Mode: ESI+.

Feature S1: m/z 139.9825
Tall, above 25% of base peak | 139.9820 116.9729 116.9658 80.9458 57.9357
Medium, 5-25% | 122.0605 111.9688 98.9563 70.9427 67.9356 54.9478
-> Likely inorganic or metal-containing ion. RT = 16.3 min

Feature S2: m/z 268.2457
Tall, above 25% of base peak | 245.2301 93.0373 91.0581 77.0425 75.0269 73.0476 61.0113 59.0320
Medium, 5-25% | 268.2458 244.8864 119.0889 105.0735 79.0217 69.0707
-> Not annotated. RT = 16.3 min

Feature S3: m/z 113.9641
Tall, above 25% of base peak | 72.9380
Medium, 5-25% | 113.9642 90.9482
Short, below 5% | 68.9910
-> Likely iron adduct ion: FeC2H4NO+. This scan alone may not settle the call. RT = 16.3 min

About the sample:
Source: Mus musculus domesticus
MS platform: Q Exactive
Material: serum
Project: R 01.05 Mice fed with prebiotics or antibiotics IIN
